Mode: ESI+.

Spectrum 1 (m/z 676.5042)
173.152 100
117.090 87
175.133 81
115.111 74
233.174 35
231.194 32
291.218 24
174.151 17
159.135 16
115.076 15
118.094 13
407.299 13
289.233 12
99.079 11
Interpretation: Fragments with one fitting formula: 115.076 C6H11O2+. Observed at 9.5 min.

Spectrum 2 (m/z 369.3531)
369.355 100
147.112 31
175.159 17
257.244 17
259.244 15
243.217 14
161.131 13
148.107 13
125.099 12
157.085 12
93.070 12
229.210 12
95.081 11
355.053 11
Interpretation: Fragments with one fitting formula: 148.107 C5H14N3O2+, 147.112 C6H15N2O2+, 93.070 C7H9+. Observed at 9.6 min.

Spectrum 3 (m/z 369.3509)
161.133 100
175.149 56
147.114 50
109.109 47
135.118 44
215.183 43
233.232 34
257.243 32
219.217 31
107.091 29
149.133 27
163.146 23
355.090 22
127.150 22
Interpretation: Ion formula C27H45+; adduct and structure open. Observed at 9.6 min.

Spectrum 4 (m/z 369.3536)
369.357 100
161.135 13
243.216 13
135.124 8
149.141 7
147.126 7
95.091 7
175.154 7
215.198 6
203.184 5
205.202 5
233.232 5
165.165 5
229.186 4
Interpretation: Fragments with one fitting formula: 149.141 C5H17N4O+. Observed at 9.7 min.

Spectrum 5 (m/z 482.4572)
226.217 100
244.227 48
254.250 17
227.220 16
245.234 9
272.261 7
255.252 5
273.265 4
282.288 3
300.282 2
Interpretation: Likely formula C30H59NO3 ([M+H]+, ion C30H60NO3+). Likely class: Fatty Acyls. A better scan would help confirm this. (p = 0.89). Observed at 9.7 min.
Peaks:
- 226.217: C14H28NO+
- 244.227: C14H30NO2+

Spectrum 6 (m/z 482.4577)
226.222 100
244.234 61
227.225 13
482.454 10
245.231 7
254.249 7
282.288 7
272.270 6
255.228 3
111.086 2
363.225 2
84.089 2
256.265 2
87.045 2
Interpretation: Ion formula C30H60NO3+; adduct and structure open. A better scan would help confirm this. Some main peaks are unassigned, so the spectrum may be mixed. Observed at 9.8 min.

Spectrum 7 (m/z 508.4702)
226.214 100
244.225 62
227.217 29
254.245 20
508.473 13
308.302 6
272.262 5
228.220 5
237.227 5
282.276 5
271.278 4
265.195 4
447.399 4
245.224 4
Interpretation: Probably Cer 32:2;O2, C32H61NO3, as [M+H]+. (p = 0.88). Observed at 9.8 min.
Peaks:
- 226.214: C14H28NO+
- 244.225: C14H30NO2+
- 254.245: C16H32NO+
- 508.473: C32H62NO3+ (precursor)

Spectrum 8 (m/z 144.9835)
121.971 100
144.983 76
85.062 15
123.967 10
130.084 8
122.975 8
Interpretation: Ion formula probably C5H2N2NaS+. A better scan would help confirm this. Some main peaks are unassigned, so the spectrum may be mixed. Observed at 9.8 min.

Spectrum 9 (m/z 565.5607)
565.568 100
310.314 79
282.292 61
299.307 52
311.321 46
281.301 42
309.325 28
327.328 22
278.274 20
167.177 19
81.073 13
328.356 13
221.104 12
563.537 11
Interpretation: Ion formula probably C36H73N2O2+. A better scan would help confirm this. Observed at 9.8 min.

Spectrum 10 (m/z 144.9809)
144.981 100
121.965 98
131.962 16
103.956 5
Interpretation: Reads as inorganic or metal-containing ion. (p = 0.80). Observed at 9.8 min.

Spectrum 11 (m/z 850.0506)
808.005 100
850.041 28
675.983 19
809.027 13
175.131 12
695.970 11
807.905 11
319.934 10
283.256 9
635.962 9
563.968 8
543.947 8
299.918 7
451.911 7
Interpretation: Neutral losses: C3H6 to 808.005. Observed at 9.8 min.

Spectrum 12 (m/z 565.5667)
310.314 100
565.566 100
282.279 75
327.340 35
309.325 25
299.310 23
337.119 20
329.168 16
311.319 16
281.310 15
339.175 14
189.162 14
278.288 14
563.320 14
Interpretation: Ion formula probably C36H73N2O2+. Observed at 9.9 min.

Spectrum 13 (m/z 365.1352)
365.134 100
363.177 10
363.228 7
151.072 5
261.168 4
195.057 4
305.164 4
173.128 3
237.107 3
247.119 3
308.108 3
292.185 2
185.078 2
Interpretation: Ion formula probably C20H22NaO5+. Another ion of the same compound would help confirm this. Observed at 9.9 min.

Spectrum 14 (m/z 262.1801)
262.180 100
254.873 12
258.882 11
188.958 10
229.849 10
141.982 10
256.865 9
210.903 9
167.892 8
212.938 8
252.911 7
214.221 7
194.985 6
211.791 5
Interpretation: Ion formula probably C16H24NO2+. A better scan would help confirm this. Observed at 10.0 min.

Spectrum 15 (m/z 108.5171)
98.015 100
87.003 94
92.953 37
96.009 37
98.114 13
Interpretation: Reads as inorganic or metal-containing ion. A better scan would help confirm this. (p = 0.76). Observed at 10.0 min.

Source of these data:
Species: Homo sapiens
Instrument: maXis
Preparation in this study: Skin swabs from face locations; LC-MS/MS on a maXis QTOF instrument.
Treatment: no cleanser (washout, water only)
Material: facial skin swab
Time: end of washout, week 4
Title: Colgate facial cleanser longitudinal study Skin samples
Keywords: Facial cleanser, skin, temporal
Repository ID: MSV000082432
